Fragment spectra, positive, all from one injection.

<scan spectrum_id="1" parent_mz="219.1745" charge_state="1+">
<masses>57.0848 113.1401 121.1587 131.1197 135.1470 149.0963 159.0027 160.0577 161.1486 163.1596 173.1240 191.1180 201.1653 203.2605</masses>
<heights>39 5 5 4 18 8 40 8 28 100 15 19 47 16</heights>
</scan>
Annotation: Ion formula C15H23O+; adduct and structure open. A better scan would help confirm this. Elutes at 748 s.

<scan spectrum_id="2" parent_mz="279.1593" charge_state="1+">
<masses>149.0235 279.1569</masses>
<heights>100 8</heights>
<annotation>"C8H5O3+ (C8H18O lost)" "C16H23O4+ (precursor)"</annotation>
</scan>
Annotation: Tentatively Dibutyl phthalate, CCCCOC(=O)c1ccccc1C(=O)OCCCC or a related isomer (C16H22O4, [M+H]+). Confidence 0.52. Elutes at 751 s.
Chance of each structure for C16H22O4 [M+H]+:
Dibutyl phthalate, CCCCOC(=O)c1ccccc1C(=O)OCCCC (0.52)
Diisobutyl phthalate, CC(C)COC(=O)c1ccccc1C(=O)OCC(C)C (0.05)
Octyl hydrogen phthalate, CCCCCCCCOC(=O)c1ccccc1C(=O)O (0.05)
none of these (0.38)

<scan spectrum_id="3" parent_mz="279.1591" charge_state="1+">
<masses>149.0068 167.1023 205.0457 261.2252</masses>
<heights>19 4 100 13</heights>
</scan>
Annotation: Ion formula C16H23O4+; adduct and structure open. A better scan would help confirm this. Much of the strong signal is not assigned to this ion. Elutes at 829 s.

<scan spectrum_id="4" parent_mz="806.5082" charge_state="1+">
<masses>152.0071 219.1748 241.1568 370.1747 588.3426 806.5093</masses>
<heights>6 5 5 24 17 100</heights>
<annotation>"C3H3N3NaO3+" "C15H23O+" "C15H22NaO+" "C18H25N3NaO4+" "" "C48H69N3NaO6+ (precursor)"</annotation>
</scan>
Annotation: Tentatively CC(C)Cc1cc(Cn2c(=O)n(Cc3cc(CC(C)C)c(O)c(C(C)(C)C)c3)c(=O)n(Cc3cc(CC(C)C)c(O)c(C(C)(C)C)c3)c2=O)cc(C(C)(C)C)c1O or a related isomer (C48H69N3O6, [M+Na]+). Confidence 0.51. Elutes at 852 s.
Chance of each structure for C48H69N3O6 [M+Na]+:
Irganox 3114, CC(C)(C)c1cc(Cn2c(=O)n(Cc3cc(C(C)(C)C)c(O)c(C(C)(C)C)c3)c(=O)n(Cc3cc(C(C)(C)C)c(O)c(C(C)(C)C)c3)c2=O)cc(C(C)(C)C)c1O (0.30)
CC(C)Cc1cc(Cn2c(=O)n(Cc3cc(CC(C)C)c(O)c(C(C)(C)C)c3)c(=O)n(Cc3cc(CC(C)C)c(O)c(C(C)(C)C)c3)c2=O)cc(C(C)(C)C)c1O (0.03)
none of these (0.67)

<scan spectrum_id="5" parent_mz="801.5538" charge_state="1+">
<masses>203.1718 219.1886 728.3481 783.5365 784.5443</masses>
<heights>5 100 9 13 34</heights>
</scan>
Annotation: Best ion formula, uncertain: C48H73N4O6+. A better scan would help confirm this. Much of the strong signal is not assigned to this ion. Elutes at 850 s.

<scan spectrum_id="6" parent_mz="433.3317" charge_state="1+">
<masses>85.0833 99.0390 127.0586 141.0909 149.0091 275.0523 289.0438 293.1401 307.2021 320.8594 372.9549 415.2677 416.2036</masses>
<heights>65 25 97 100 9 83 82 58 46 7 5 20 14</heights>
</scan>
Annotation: Best ion formula, uncertain: C27H45O4+. Much of the strong signal is not assigned to this ion. Elutes at 835 s.

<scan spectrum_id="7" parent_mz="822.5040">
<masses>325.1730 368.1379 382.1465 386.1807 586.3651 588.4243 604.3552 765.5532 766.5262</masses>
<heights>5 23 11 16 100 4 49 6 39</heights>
<annotation>"C14H26N2NaO5+" "C21H19N3NaO2+" "C28H18N2+•" "C19H27N2NaO5+•" "" "C33H59NNaO6+" "C39H49NaO4+•" "" ""</annotation>
</scan>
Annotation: C48H69N3NaO7+; most likely C48H69N3O7 as [M+Na]+. No structure assigned. A better scan would help confirm this. Confidence 0.77. Elutes at 816 s.
Chance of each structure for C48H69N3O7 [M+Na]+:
CC(C)(C)c1cc(Cn2c(=O)n(Cc3cc(C(C)(C)C)c(O)c(C(C)(C)C)c3)c(=O)n(Cc3cc(C(C)(C)C)c(O)c(C(C)(C)CO)c3)c2=O)cc(C(C)(C)C)c1O (in silico) (0.05)
CC(C)(C)c1cc(Cn2c(=O)n(Cc3cc(C(C)(C)C)c(O)c(C(C)(C)C)c3)c(=O)n(C(O)c3cc(C(C)(C)C)c(O)c(C(C)(C)C)c3)c2=O)cc(C(C)(C)C)c1O (in silico) (0.03)
CC(C)(C)c1cc(Cn2c(=O)n(Cc3cc(C(C)(C)C)c(O)c(C(C)(C)C)c3)c(=O)n(Cc3cc(C(C)(C)C)c(O)c(C(C)(C)C)c3O)c2=O)cc(C(C)(C)C)c1O (in silico) (0.03)
none of these (0.89)

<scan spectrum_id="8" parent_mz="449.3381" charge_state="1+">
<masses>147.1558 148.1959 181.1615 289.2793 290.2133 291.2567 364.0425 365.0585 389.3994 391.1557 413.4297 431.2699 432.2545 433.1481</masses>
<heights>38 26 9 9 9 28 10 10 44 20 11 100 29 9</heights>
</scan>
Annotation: Best ion formula, uncertain: C26H45N2O4+. A better scan would help confirm this. Much of the strong signal is not assigned to this ion. Elutes at 803 s.

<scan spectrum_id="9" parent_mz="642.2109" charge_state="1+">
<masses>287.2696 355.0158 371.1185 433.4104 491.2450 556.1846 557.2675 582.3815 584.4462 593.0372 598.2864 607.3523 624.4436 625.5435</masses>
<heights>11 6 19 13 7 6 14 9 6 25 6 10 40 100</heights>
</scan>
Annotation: Reads as siloxane background ion. A better scan would help confirm this. Confidence 0.93. Elutes at 793 s.

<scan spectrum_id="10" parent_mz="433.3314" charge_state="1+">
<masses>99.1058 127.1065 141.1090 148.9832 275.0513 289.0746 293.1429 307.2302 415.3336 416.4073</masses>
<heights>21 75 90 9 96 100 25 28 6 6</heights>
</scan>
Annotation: Best ion formula, uncertain: C27H45O4+. A better scan would help confirm this. Much of the strong signal is not assigned to this ion. Elutes at 860 s.

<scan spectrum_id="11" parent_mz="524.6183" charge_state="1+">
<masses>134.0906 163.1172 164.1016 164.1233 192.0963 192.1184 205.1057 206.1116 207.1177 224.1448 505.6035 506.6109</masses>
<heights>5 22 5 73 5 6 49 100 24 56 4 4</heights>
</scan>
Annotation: Reads as inorganic or metal-containing ion. A better scan would help confirm this. Confidence 0.78. Elutes at 703 s.

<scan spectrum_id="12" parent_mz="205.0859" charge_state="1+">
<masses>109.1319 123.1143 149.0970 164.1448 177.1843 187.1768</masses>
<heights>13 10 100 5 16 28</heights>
<annotation>"" "" "C10H13O+ (C2O2 lost)" "" "" ""</annotation>
</scan>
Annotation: C12H13O3+; most likely C12H12O3 as [M+H]+. No structure assigned. Confidence 0.76. Elutes at 821 s.
Chance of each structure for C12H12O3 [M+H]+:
4-ethyl-7-methoxycoumarin, CCc1cc(=O)oc2cc(OC)ccc12 (0.34)
none of these (0.66)

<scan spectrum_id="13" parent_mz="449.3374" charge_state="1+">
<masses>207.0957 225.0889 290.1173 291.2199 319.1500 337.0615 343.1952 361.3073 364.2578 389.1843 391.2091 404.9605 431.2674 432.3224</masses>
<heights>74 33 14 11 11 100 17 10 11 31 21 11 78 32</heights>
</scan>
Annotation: Best ion formula, uncertain: C26H45N2O4+. A better scan would help confirm this. Much of the strong signal is not assigned to this ion. Elutes at 691 s.

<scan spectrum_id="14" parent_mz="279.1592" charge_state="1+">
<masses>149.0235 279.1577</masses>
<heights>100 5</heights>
<annotation>"C8H5O3+ (C8H18O lost)" "C16H23O4+ (precursor)"</annotation>
</scan>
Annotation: C16H23O4+; most likely C16H22O4 as [M+H]+. No structure assigned. Confidence 0.90. Elutes at 781 s.
Chance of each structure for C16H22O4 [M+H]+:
Diisobutyl phthalate, CC(C)COC(=O)c1ccccc1C(=O)OCC(C)C (0.29)
Dibutyl phthalate, CCCCOC(=O)c1ccccc1C(=O)OCCCC (0.07)
Octyl hydrogen phthalate, CCCCCCCCOC(=O)c1ccccc1C(=O)O (0.05)
none of these (0.59)

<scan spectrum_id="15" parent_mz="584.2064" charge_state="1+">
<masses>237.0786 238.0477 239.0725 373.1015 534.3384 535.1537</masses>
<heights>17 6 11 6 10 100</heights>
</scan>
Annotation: Candidate ion formulas, none certain: C29H34N3O8S+ (score 0.19, explains 86%). Elutes at 859 s.

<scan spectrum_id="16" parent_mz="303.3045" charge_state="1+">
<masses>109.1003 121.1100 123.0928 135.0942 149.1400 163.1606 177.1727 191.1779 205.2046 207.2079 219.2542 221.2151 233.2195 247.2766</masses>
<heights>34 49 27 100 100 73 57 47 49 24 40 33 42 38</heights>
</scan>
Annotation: Ion formula C22H39+; adduct and structure open. A better scan would help confirm this. Much of the strong signal is not assigned to this ion. Elutes at 835 s.

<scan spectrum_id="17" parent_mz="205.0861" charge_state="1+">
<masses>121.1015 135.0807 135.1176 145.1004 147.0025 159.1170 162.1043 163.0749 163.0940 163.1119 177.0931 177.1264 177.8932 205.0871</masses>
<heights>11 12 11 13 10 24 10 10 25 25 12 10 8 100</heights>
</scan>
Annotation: Best ion formula, uncertain: C12H13O3+. A better scan would help confirm this. Elutes at 698 s.

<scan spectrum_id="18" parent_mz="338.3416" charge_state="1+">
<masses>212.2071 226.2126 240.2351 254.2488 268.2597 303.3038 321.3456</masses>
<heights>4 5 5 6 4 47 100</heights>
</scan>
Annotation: Best ion formula, uncertain: C22H44NO+. Much of the strong signal is not assigned to this ion. Elutes at 829 s.

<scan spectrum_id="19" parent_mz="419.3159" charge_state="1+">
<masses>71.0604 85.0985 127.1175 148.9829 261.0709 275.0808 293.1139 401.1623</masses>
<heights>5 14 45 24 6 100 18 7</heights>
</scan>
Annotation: Best ion formula, uncertain: C26H43O4+. A better scan would help confirm this. Much of the strong signal is not assigned to this ion. Elutes at 838 s.

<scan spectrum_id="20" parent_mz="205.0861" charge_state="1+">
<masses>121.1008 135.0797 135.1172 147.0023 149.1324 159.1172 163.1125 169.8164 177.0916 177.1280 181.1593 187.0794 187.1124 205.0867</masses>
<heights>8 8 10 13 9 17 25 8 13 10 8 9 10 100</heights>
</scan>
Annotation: Best ion formula, uncertain: C12H13O3+. A better scan would help confirm this. Elutes at 783 s.

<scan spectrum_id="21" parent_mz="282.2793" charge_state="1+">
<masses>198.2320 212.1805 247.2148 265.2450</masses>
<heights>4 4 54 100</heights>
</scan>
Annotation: Best ion formula, uncertain: C18H36NO+. Much of the strong signal is not assigned to this ion. Elutes at 827 s.

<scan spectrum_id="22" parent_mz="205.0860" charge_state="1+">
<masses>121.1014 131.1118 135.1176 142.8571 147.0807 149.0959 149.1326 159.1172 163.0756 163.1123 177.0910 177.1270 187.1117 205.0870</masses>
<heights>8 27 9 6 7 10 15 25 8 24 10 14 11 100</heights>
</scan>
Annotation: Best ion formula, uncertain: C12H13O3+. A better scan would help confirm this. Elutes at 675 s.

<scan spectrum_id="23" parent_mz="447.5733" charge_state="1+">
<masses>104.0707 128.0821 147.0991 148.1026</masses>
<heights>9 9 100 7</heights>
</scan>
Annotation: Small ions: 128.0821 C5H10N3O+, 104.0707 C4H10NO2+. Elutes at 698 s.

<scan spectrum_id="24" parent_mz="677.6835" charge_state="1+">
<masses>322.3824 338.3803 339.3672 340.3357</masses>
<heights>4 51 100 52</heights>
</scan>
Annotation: Best ion formula, uncertain: C44H87N2O2+. What was isolated is the M+2 isotope of that ion. Elutes at 826 s.

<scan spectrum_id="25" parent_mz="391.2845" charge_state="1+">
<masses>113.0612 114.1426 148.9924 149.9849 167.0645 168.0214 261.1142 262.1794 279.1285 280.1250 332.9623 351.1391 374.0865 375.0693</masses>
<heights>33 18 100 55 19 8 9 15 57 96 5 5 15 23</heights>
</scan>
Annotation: Best ion formula, uncertain: C24H39O4+. Much of the strong signal is not assigned to this ion. Elutes at 769 s.

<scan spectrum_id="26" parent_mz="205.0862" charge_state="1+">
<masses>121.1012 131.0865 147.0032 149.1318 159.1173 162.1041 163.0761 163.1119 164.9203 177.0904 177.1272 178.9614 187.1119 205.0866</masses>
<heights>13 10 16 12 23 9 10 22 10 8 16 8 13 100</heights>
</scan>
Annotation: Best ion formula, uncertain: C12H13O3+. A better scan would help confirm this. Elutes at 743 s.

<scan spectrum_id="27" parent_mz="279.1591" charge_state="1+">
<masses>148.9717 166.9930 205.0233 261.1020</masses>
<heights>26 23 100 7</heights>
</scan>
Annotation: Best ion formula, uncertain: C16H23O4+. Much of the strong signal is not assigned to this ion. Elutes at 704 s.

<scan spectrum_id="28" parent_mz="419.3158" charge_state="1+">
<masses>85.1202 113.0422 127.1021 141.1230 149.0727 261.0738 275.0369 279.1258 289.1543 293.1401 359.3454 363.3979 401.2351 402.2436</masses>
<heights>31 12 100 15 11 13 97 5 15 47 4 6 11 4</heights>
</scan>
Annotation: Ion formula C26H43O4+; adduct and structure open. A better scan would help confirm this. Much of the strong signal is not assigned to this ion. Elutes at 788 s.

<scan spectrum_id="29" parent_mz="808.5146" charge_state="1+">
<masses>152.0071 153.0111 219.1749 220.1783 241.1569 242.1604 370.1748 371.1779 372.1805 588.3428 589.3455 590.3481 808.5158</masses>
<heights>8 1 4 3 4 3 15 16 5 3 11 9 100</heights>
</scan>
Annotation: Best ion formula, uncertain: C48H69N3NaO6+. What was isolated is the M+2 isotope of that ion. Confidence 0.64. Elutes at 855 s.

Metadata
MS platform: LTQ Velos ETD
Method: lipidomics LC-MS/MS positive mode
Run type: pooled QC
Title: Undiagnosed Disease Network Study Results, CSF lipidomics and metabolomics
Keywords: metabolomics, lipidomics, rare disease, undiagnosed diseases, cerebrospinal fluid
